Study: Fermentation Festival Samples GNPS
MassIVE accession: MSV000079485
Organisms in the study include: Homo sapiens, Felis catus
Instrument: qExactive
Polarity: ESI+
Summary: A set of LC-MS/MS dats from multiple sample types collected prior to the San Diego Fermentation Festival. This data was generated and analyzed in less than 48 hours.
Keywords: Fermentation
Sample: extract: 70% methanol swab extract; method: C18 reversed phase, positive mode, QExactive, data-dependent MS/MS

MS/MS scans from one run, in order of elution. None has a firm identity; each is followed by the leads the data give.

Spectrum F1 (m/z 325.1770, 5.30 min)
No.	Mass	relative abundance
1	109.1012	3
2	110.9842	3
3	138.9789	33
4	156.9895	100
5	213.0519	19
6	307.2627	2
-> Unknown.

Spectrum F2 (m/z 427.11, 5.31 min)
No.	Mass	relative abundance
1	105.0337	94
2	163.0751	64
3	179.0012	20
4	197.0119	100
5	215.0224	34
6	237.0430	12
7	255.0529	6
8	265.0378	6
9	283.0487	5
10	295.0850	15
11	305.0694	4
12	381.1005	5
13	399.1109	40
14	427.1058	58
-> No annotation.

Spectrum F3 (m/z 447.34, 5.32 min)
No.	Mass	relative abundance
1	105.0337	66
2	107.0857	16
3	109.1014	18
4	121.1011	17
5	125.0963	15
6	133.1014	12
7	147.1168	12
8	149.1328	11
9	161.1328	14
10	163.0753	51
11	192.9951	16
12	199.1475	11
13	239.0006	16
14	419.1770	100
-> By mass alone: 161.1328 C12H17+, 149.1328 C11H17+, 147.1168 C11H15+, 133.1014 C10H13+, 125.0963 C8H13O+, 109.1014 C8H13+, 107.0857 C8H11+.

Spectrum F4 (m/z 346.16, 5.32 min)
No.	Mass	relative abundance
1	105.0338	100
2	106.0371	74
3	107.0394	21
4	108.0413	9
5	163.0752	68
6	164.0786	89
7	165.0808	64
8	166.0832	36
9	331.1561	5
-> No annotation.

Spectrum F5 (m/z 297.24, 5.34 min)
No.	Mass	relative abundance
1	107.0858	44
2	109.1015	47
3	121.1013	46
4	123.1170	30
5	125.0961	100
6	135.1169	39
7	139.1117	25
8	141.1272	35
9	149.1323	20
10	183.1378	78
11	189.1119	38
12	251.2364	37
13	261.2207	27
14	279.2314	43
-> No confident match or formula.

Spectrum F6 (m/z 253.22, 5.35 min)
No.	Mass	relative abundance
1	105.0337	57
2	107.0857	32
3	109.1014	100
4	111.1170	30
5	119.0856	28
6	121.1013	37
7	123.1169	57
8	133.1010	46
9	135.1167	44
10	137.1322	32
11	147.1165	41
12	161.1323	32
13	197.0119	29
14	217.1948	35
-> Not annotated.

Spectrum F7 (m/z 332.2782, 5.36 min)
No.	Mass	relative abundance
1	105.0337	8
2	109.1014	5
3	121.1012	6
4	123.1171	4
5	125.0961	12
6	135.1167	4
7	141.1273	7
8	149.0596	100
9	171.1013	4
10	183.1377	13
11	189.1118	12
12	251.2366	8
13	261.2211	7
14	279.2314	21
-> By mass alone: 125.0961 C8H13O+.

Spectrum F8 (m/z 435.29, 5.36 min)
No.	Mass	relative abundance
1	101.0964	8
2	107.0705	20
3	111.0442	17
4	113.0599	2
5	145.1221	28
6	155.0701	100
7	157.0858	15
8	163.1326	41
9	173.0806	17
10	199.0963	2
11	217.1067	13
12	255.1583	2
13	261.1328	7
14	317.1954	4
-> By mass alone: 163.1326 C8H19O3+, 111.0442 C6H7O2+, 107.0705 C4H11O3+, 101.0964 C6H13O+.

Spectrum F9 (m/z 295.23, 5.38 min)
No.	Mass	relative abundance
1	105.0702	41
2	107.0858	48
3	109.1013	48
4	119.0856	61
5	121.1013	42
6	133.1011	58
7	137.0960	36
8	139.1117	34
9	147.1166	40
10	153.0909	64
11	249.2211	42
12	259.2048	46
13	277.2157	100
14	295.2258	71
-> Unassigned.

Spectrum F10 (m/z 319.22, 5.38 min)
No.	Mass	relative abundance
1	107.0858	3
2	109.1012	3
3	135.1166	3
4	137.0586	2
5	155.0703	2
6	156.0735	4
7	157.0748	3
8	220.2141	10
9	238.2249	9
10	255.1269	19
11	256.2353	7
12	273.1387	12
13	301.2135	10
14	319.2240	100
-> By mass alone: 135.1166 C10H15+, 109.1012 C8H13+, 107.0858 C8H11+.

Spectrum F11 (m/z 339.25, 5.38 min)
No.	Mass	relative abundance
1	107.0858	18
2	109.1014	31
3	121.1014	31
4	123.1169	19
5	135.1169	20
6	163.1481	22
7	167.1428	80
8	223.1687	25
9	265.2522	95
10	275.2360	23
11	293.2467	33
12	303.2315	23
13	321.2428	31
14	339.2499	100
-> By mass alone: 135.1169 C10H15+, 123.1169 C9H15+, 109.1014 C8H13+, 107.0858 C8H11+.

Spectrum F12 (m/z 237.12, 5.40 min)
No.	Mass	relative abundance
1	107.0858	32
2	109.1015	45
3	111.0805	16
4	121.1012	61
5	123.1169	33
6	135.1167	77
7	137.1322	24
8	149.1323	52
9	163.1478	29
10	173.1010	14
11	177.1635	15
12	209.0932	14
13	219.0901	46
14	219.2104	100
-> By mass alone: 111.0805 C7H11O+, 109.1015 C8H13+, 107.0858 C8H11+.

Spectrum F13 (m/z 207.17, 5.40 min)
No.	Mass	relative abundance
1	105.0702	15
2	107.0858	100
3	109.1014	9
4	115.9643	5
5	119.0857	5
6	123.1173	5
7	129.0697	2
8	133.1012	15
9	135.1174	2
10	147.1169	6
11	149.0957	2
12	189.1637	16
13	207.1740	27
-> No confident match or formula.

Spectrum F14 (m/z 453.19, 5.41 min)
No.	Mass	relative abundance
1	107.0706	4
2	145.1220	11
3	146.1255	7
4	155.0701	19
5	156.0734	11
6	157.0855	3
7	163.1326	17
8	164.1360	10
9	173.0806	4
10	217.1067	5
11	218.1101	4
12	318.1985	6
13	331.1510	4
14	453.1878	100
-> By mass alone: 163.1326 C8H19O3+, 107.0706 C4H11O3+.

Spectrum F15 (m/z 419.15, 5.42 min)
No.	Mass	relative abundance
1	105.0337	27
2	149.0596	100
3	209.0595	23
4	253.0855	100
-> No annotation.

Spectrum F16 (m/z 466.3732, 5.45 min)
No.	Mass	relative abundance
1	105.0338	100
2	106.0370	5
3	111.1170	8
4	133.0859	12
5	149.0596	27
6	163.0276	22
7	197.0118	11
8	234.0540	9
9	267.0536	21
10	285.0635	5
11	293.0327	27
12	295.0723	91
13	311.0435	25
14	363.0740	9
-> By mass alone: 133.0859 C6H13O3+, 111.1170 C8H15+.

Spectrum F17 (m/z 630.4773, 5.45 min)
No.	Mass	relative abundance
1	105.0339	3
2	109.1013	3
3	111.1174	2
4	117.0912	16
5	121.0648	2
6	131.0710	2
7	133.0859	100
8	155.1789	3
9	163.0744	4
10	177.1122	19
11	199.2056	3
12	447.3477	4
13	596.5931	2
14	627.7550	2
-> By mass alone: 133.0859 C6H13O3+, 117.0912 C6H13O2+.

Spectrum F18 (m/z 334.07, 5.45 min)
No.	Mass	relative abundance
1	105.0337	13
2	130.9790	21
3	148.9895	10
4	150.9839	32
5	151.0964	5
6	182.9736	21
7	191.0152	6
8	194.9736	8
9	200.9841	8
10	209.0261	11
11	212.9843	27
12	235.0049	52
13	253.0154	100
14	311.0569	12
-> Reads as iron adduct ion (FeC13H21NO4Na+).

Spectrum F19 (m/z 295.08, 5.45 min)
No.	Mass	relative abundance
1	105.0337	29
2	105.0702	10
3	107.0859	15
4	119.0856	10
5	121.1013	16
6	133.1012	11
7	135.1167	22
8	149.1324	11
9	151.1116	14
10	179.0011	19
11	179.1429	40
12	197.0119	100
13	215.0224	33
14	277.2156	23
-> By mass alone: 133.1012 C10H13+, 119.0856 C9H11+, 107.0859 C8H11+, 105.0702 C8H9+.

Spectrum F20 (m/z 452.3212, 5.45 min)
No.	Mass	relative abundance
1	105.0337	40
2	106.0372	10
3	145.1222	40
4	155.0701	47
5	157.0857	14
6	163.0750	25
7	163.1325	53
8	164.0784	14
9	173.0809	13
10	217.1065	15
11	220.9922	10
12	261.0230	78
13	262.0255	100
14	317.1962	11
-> By mass alone: 163.1325 C8H19O3+, 145.1222 C8H17O2+.

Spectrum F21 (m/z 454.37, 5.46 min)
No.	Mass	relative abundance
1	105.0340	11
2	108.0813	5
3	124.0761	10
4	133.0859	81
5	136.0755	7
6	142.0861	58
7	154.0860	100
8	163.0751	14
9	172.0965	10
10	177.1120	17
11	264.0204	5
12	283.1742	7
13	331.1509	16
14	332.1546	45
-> By mass alone: 133.0859 C6H13O3+, 124.0761 C7H10NO+, 108.0813 C7H10N+.

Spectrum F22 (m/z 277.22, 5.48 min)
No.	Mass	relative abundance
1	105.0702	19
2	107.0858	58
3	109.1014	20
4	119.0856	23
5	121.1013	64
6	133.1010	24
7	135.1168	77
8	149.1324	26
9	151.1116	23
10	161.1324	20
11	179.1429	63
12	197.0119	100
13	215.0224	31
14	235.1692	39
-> No annotation.

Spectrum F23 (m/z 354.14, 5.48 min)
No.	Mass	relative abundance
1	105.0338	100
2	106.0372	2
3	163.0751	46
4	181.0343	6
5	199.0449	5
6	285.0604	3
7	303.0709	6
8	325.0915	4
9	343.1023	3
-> No confident match or formula.

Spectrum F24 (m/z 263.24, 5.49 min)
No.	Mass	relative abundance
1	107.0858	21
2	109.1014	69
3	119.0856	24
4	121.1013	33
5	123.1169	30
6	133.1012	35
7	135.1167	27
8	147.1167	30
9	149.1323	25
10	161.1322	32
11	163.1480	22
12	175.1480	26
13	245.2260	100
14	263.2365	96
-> Unknown.

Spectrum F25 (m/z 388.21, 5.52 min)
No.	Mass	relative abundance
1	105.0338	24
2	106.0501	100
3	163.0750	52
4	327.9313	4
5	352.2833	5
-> By mass alone: 106.0501 C3H8NO3+.

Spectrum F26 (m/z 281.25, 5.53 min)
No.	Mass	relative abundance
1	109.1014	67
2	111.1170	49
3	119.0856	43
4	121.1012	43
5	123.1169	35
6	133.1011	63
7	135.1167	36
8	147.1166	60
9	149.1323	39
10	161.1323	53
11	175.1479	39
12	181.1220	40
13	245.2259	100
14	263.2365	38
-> Unknown.

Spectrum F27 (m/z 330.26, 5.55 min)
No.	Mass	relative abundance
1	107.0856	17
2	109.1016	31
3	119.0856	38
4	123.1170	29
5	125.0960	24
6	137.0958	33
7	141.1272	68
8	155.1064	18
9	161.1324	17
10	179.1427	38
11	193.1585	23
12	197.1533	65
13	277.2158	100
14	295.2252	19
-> By mass alone: 125.0960 C8H13O+, 123.1170 C9H15+, 119.0856 C9H11+, 109.1016 C8H13+, 107.0856 C8H11+.

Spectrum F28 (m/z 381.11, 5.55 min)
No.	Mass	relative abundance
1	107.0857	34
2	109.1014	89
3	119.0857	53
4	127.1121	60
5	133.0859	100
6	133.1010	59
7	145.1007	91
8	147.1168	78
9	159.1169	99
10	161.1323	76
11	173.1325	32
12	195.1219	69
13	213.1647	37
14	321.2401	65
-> By mass alone: 161.1323 C12H17+, 159.1169 C12H15+, 147.1168 C11H15+, 145.1007 C11H13+, 133.1010 C10H13+, 133.0859 C6H13O3+, 127.1121 C8H15O+, 109.1014 C8H13+.

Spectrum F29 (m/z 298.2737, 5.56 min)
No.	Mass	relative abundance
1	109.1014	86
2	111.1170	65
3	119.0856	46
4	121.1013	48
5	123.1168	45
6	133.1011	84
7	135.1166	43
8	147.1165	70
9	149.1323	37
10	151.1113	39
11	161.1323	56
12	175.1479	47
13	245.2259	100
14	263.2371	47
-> By mass alone: 123.1168 C9H15+, 111.1170 C8H15+, 109.1014 C8H13+.
